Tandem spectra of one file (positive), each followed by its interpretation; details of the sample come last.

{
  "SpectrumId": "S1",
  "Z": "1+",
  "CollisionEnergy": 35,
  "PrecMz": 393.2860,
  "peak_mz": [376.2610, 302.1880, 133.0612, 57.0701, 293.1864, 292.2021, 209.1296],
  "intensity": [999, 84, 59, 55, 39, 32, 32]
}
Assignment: Tentatively CC(C)(C)C(=O)Nc1cc(NC(=O)C(C)(C)C)cc(NC(=O)C(C)(C)C)c1 or a related isomer (C21H33N3O3, [M+NH4]+). Likely class: Benzene and substituted derivatives. Confidence 0.51. RT = 6.3 min.
Peak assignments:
  57.0701 C4H9+
  133.0612 C4H9N2O3+
  376.2610 C21H34N3O3+ loss of NH3
Ranked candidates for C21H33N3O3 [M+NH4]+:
  CC(C)(C)C(=O)Nc1cc(NC(=O)C(C)(C)C)cc(NC(=O)C(C)(C)C)c1: 0.36
  not listed: 0.64

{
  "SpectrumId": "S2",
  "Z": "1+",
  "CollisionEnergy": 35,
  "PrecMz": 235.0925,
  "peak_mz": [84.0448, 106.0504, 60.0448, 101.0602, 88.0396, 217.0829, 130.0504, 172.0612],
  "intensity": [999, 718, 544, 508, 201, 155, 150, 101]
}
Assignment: Tentatively H-glu-ser-oh, NC(CCC(=O)O)C(=O)NC(CO)C(=O)O or a related isomer (C8H14N2O6, [M+H]+). Confidence 0.67. RT = 6.3 min.
Peak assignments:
  60.0448 C2H6NO+
  84.0448 C4H6NO+
  88.0396 C3H6NO2+
  101.0602 C5H9O2+
  106.0504 C3H8NO3+
  130.0504 C5H8NO3+
  172.0612 C7H10NO4+ loss of CH5NO2
  217.0829 C8H13N2O5+ loss of H2O
Ranked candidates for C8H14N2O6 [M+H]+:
  H-glu-ser-oh, NC(CCC(=O)O)C(=O)NC(CO)C(=O)O: 0.67
  NC(CCC(=O)NC(CO)C(=O)O)C(=O)O: 0.03
  not listed: 0.30

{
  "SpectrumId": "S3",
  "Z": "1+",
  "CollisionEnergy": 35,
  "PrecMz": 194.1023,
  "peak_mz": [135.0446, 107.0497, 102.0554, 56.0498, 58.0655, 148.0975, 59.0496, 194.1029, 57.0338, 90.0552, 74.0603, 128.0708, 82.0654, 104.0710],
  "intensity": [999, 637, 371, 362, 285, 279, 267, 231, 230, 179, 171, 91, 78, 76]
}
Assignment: The ion is C7H16NO5+. Likely class: Carboxylic acids and derivatives. Confidence 0.98. RT = 6.3 min.
Peak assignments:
  56.0498 C3H6N+
  57.0338 C3H5O+
  58.0655 C3H8N+
  59.0496 C3H7O+
  74.0603 C3H8NO+
  82.0654 C5H8N+
  90.0552 C3H8NO2+
  102.0554 C4H8NO2+ loss of C3H8O3
  104.0710 C4H10NO2+ loss of C3H6O3
  128.0708 C6H10NO2+ loss of CH6O3
  148.0975 C6H14NO3+ loss of CH2O2
  194.1029 C7H16NO5+ (precursor)

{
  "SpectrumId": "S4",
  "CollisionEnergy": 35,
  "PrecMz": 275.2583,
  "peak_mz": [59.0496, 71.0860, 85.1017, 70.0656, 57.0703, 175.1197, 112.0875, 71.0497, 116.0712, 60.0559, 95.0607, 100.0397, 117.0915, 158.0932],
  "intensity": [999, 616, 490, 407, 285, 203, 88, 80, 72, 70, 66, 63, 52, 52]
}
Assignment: No formula scored well. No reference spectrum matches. RT = 6.3 min

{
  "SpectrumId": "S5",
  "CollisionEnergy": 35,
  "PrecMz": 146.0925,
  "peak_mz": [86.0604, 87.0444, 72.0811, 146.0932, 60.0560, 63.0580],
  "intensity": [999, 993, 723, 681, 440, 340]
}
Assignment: [M+H]+ of C5H11N3O2; best candidate, uncertain: 4-guanidinobutanoic acid, NC(N)=NCCCC(=O)O. Likely class: Carboxylic acids and derivatives. Confidence 0.60. RT = 6.3 min.
Peak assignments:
  72.0811 C4H10N+ loss of CH2N2O2
  86.0604 C4H8NO+ loss of CH4N2O
  87.0444 C4H7O2+ loss of CH5N3
  146.0932 C5H12N3O2+ (precursor)
Ranked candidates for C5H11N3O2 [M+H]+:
  4-guanidinobutanoic acid, NC(N)=NCCCC(=O)O: 0.60
  4-(hydrazinylmethylideneamino)butanoic acid, NN=CNCCCC(=O)O: 0.08
  NC(N)=NC(=O)CCCO (in silico): 0.03
  not listed: 0.29

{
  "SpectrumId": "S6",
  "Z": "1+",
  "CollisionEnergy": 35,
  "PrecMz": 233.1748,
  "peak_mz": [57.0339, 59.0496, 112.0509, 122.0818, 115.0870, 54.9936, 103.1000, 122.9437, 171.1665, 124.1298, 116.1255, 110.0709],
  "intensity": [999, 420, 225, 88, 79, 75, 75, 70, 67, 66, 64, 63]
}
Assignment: The ion is C12H25O4+. A better scan would help confirm this. Confidence 0.97. RT = 6.3 min.
Peak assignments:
  57.0339 C3H5O+
  59.0496 C3H7O+

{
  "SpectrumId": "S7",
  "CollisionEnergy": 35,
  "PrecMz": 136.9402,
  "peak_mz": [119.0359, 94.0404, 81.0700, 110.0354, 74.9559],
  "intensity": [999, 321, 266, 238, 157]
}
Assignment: No formula scored well. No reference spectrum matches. RT = 6.3 min

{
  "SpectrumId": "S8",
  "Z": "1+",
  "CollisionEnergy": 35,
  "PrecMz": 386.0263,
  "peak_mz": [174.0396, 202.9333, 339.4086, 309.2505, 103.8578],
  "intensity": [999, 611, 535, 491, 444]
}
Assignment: The ion is C10H14KN5O7P+. Another ion of the same compound would help confirm this. RT = 6.3 min

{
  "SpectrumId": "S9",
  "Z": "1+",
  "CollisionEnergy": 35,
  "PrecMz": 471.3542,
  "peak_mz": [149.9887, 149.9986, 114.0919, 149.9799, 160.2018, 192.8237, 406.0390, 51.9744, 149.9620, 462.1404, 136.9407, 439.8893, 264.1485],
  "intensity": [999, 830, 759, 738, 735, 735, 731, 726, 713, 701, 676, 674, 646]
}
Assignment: The ion is C24H47N4O5+. A better scan would help confirm this. Much of the strong signal is not assigned to this ion. RT = 6.3 min

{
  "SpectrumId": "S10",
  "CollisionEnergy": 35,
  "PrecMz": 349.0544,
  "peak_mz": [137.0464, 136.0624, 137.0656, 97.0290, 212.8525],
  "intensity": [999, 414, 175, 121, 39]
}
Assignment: No formula scored well. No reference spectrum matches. RT = 6.3 min

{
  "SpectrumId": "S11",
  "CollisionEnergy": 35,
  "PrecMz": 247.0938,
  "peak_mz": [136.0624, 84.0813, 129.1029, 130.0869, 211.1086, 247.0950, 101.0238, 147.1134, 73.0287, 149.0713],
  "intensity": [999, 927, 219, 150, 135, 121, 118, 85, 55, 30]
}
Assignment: The ion is C10H11N6O2+. A better scan would help confirm this. The spectrum may be mixed. RT = 6.3 min

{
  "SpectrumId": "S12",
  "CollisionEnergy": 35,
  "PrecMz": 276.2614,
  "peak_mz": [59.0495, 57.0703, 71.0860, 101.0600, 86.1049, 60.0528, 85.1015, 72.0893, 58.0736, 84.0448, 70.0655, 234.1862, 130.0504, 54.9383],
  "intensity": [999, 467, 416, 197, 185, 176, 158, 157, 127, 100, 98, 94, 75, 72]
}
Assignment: Likely formula C16H34O3 ([M+H]+, ion C16H35O3+). The selected precursor is its M+1 isotope peak. Confidence 0.91. RT = 6.3 min

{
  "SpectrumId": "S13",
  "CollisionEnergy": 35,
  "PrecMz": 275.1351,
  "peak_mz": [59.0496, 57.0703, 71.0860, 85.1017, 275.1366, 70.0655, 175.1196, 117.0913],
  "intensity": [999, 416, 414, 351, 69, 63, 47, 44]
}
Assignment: Likely formula C10H18N4O5 ([M+H]+, ion C10H19N4O5+). A better scan would help confirm this. Confidence 0.93. The spectrum may be mixed. RT = 6.3 min.
Peak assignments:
  57.0703 C4H9+
  59.0496 C3H7O+
  70.0655 C4H8N+
  71.0860 C5H11+
  85.1017 C6H13+
  117.0913 C6H13O2+
  175.1196 C6H15N4O2+
  275.1366 C10H19N4O5+ (precursor)

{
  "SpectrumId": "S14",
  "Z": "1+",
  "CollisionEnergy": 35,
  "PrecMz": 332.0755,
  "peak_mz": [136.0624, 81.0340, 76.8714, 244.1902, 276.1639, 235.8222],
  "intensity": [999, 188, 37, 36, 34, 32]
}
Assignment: [M+H]+ of C10H14N5O6P; best candidate, uncertain: Deoxyadenosine monophosphate, Nc1ncnc2c1ncn2C1CC(O)C(COP(=O)(O)O)O1. Confidence 0.61. RT = 6.3 min.
Peak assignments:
  81.0340 C5H5O+
  136.0624 C5H6N5+
Ranked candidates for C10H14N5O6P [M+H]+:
  Deoxyadenosine monophosphate, Nc1ncnc2c1ncn2C1CC(O)C(COP(=O)(O)O)O1: 0.61
  Nc1ncnc2c1ncn2C1CC(OP(=O)(O)O)C(CO)O1: 0.03
  not listed: 0.36

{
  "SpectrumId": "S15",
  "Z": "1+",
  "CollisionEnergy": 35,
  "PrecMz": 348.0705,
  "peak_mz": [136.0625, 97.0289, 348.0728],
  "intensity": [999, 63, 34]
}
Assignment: [M+H]+ of C10H14N5O7P, probably adenosine 5'-monophosphate, Nc1ncnc2c1ncn2C1OC(COP(=O)(O)O)C(O)C1O. Confidence 0.81. RT = 6.3 min.
Peak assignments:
  97.0289 C5H5O2+
  136.0625 C5H6N5+ protonated adenine
  348.0728 C10H15N5O7P+ (precursor)
Ranked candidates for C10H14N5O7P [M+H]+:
  adenosine 5'-monophosphate, Nc1ncnc2c1ncn2C1OC(COP(=O)(O)O)C(O)C1O: 0.81
  3'-AMP, Nc1ncnc2c1ncn2C1OC(CO)C(OP(=O)(O)O)C1O: 0.03
  not listed: 0.16

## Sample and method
Sample origin: Vibrio cholerae
MS platform: Thermo Fusion Orbitrap
Sample: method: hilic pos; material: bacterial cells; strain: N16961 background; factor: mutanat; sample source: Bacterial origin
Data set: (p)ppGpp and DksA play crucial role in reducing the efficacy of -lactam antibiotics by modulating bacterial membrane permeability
